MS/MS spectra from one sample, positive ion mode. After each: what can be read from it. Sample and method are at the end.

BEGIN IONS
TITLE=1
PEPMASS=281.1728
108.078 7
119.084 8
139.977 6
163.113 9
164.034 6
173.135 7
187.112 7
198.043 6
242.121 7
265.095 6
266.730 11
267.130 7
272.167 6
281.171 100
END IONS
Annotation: Ion formula probably C14H26NaO4+. This ion alone may not settle the call. Retention 245 s.

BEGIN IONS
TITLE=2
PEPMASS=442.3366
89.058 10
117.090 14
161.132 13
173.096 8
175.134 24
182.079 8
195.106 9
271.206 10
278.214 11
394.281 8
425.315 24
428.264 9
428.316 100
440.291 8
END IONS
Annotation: Ion formula probably C21H48NO8+. This scan alone may not settle the call. Some main peaks are unassigned, so the spectrum may be mixed. Retention 244 s.

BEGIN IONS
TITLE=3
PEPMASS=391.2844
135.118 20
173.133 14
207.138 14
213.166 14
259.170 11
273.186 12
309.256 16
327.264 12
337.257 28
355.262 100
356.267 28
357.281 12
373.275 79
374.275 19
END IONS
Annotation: Ion formula C24H39O4+; adduct and structure open. This scan alone may not settle the call. Retention 249 s.

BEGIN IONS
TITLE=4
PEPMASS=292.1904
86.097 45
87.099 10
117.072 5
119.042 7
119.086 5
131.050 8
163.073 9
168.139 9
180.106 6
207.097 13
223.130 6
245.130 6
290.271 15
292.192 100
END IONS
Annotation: Ion formula C17H26NO3+; adduct and structure open. Retention 257 s.

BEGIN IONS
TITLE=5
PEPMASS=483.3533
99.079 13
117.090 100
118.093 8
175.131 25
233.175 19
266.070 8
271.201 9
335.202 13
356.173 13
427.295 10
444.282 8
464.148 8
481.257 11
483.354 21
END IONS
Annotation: Ion formula probably C24H51O9+. Retention 263 s.

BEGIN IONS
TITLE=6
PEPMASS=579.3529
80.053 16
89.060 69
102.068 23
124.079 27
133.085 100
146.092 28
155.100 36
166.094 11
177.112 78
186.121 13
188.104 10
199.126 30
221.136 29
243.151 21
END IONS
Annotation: Ion formula probably C32H51O9+. This scan alone may not settle the call. Retention 235 s.

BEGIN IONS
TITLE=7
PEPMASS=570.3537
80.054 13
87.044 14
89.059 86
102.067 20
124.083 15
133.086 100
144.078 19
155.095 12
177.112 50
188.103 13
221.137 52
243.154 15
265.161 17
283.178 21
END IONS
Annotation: Small ions: 89.059 C4H9O2+, 87.044 C4H7O2+. Commonly read as 89.059 (polyethylene glycol unit), though other structures fit. Retention 233 s.

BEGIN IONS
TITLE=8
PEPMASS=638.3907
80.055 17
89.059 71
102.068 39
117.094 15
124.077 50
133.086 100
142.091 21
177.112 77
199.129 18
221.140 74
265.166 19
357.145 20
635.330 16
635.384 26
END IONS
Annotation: Small ions: 133.086 C6H13O3+, 89.059 C4H9O2+. Commonly read as 133.086 (polyethylene glycol unit), 89.059 (polyethylene glycol unit), though other structures fit. Retention 239 s.

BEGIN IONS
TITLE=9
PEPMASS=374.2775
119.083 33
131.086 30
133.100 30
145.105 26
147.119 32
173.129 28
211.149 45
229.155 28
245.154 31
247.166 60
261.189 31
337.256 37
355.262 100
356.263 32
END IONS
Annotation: Unassigned. Retention 250 s.

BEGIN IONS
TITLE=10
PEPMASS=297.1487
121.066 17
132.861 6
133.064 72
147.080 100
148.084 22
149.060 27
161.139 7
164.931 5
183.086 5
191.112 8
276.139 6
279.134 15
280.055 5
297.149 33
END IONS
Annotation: Ion formula C19H21O3+; adduct and structure open. This scan alone may not settle the call. Retention 233 s.
Fragment ions: m/z 147.080 C10H11O+ loss of C9H10O2; m/z 149.060 C9H9O2+ loss of C10H12O; m/z 297.149 C19H21O3+ precursor

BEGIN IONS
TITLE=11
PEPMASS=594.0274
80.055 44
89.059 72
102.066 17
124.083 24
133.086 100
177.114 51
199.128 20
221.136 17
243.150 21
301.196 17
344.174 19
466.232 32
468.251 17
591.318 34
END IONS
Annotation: Small ions: 133.086 C6H13O3+, 102.066 C3H8N3O+. Commonly read as 133.086 (polyethylene glycol unit), though other structures fit. Retention 236 s.

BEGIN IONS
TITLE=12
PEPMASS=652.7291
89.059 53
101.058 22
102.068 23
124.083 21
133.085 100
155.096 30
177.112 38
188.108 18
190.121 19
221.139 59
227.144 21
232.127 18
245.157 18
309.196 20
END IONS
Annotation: Small ions: 89.059 C4H9O2+. Commonly read as 89.059 (polyethylene glycol unit), though other structures fit. Retention 240 s.

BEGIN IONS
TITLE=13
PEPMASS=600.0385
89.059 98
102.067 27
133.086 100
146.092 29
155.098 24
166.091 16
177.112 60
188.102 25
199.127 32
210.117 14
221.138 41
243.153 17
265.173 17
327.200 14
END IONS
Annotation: Small ions: 146.092 C5H12N3O2+, 133.086 C6H13O3+, 89.059 C4H9O2+. Commonly read as 133.086 (polyethylene glycol unit), 89.059 (polyethylene glycol unit), though other structures fit. Retention 235 s.

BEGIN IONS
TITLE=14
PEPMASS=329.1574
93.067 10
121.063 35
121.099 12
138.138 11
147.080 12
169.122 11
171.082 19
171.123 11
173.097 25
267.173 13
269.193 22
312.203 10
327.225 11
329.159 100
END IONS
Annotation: Small ions: 171.123 C7H15N4O+, 169.122 C10H17O2+. Retention 251 s.

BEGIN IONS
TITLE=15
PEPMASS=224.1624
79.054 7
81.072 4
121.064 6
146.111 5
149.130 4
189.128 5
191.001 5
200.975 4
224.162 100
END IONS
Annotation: Ion formula C11H23NNaO2+; adduct and structure open. This ion alone may not settle the call. Retention 265 s.

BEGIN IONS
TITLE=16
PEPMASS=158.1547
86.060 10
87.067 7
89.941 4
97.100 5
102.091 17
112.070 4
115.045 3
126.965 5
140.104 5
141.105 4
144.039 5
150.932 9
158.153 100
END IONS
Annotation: Ion formula C9H20NO+; adduct and structure open. This scan alone may not settle the call. Retention 261 s.

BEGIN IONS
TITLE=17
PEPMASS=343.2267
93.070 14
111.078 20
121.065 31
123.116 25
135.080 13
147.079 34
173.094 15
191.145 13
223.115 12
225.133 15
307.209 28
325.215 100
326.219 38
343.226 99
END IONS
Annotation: Ion formula C22H31O3+; adduct and structure open. This scan alone may not settle the call. Retention 253 s.

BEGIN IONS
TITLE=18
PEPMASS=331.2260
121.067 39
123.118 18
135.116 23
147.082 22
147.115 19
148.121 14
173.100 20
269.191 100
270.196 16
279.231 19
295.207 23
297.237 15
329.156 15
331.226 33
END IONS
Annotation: Ion formula probably C21H31O3+. Retention 253 s.

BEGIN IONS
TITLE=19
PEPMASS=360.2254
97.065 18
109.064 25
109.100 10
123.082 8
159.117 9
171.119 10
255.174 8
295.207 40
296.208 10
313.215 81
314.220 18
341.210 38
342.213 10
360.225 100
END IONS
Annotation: Small ions: 159.117 C12H15+, 97.065 C6H9O+. Retention 257 s.

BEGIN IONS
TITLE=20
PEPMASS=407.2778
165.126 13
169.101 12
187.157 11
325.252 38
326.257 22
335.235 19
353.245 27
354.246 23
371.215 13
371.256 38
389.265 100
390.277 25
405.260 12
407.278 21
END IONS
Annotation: Ion formula probably C24H39O5+. Retention 259 s.

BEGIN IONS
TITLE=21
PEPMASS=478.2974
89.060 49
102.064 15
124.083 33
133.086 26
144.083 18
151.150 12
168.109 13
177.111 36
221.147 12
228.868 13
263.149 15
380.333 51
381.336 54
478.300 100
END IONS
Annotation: Ion formula probably C27H44NO4S+. This scan alone may not settle the call. Retention 237 s.

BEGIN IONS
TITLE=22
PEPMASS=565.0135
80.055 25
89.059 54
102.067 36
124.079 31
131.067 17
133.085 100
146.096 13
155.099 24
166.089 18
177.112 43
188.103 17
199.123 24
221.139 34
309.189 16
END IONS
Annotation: Small ions: 146.096 C10H12N+, 89.059 C4H9O2+. Commonly read as 89.059 (polyethylene glycol unit), though other structures fit. Retention 234 s.

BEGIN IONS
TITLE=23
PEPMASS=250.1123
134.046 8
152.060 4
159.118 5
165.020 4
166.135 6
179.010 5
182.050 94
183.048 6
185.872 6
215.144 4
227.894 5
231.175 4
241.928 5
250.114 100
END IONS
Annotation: Neutral losses: C5H8 to 182.050. Small ions: 134.046 C5H4N5+. Retention 241 s.

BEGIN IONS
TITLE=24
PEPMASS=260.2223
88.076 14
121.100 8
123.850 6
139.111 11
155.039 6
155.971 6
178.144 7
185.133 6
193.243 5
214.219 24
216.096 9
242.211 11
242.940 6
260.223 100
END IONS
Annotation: Ion C14H30NO3+, likely [M+H]+ of C14H29NO3; structure open. Retention 246 s.

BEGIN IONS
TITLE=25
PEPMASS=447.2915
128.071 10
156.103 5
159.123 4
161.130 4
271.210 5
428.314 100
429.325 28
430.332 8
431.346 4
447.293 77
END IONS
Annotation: Ion formula probably C21H44NaO8+. This ion alone may not settle the call. Some main peaks are unassigned, so the spectrum may be mixed. Retention 242 s.

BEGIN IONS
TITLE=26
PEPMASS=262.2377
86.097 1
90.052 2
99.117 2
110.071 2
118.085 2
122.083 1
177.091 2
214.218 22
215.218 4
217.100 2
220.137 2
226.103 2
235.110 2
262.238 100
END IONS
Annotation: Ion formula probably C14H32NO3+. This scan alone may not settle the call. Retention 254 s.

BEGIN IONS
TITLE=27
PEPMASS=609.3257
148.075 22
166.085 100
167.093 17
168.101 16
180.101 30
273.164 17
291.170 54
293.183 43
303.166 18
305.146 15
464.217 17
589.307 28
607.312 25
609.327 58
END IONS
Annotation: Ion C33H45N4O7+, likely [M+H]+ of C33H44N4O7; structure open. Retention 252 s.
Fragment ions: m/z 148.075 C7H8N4+•; m/z 166.085 C9H12NO2+; m/z 167.093 C7H11N4O+; m/z 168.101 C9H14NO2+; m/z 180.101 C10H14NO2+; m/z 273.164 C21H21+; m/z 291.170 C16H23N2O3+; m/z 303.166 C12H23N4O5+; m/z 305.146 C11H21N4O6+; m/z 464.217 C26H30N3O5+ loss of C7H15NO2; m/z 609.327 C33H45N4O7+ precursor

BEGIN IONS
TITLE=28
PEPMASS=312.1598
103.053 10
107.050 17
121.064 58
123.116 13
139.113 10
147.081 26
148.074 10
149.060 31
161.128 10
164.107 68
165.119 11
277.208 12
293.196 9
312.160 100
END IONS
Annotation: Ion C19H22NO3+, likely [M+H]+ of C19H21NO3; structure open. Retention 250 s.
Fragment ions: m/z 107.050 C7H7O+; m/z 121.064 C8H9O+ loss of C11H13NO2; m/z 123.116 C9H15+ loss of C10H7NO3; m/z 147.081 C10H11O+ loss of C9H11NO2; m/z 149.060 C9H9O2+ loss of C10H13NO; m/z 164.107 C10H14NO+ loss of C9H8O2; m/z 312.160 C19H22NO3+ precursor

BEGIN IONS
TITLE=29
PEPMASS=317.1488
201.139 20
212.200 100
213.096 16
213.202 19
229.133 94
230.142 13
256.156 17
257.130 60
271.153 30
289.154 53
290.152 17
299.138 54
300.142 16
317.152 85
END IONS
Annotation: Neutral losses: H2O to 299.138, CO to 289.154. Retention 242 s.

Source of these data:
Sample origin: Homo sapiens
Mass spectrometer: maXis
Study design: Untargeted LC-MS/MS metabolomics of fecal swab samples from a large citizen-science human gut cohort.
Clinical group: unhealthy (not otherwise specified)
Material: feces
Extract: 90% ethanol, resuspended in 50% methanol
Data set: AmericanGut3K dataset
Keywords: Fecal
Repository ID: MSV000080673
